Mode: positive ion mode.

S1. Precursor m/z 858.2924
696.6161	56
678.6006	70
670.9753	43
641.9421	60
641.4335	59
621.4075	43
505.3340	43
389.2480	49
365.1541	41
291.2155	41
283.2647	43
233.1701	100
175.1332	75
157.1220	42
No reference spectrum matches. Formula: undetermined. Fragments with one fitting formula: 157.1220 C9H17O2+. Retention 775 s.

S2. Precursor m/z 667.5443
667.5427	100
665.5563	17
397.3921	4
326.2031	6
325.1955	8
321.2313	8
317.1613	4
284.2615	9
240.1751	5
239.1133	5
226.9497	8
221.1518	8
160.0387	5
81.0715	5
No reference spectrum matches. Formula: undetermined. Retention 780 s.

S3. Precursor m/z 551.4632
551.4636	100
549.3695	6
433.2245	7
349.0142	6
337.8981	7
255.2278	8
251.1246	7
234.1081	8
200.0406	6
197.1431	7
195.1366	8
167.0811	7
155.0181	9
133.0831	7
Tentative composition C32H64NaO5+. This ion alone may not settle the call. Retention 773 s.

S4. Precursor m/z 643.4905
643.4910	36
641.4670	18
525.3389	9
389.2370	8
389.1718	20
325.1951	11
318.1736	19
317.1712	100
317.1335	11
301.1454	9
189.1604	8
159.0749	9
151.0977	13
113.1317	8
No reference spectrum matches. Formula: undetermined. Fragments with one fitting formula: 113.1317 C8H17+. Retention 733 s.

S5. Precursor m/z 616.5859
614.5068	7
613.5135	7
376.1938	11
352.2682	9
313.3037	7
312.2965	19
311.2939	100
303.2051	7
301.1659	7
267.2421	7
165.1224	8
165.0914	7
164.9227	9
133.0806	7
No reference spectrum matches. Ranked ion formulas (unconfirmed): C37H78NO5+, score 0.26. Fragments with one fitting formula: 165.1224 C6H17N2O3+, 165.0914 C10H13O2+. Retention 764 s.

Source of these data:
Source: Homo sapiens
MS platform: maXis
Study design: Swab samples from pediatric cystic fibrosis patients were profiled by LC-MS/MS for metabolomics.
Method: maXis LC-MS/MS
Clinical group: pediatric cystic fibrosis
Title: Pediatric CF samples
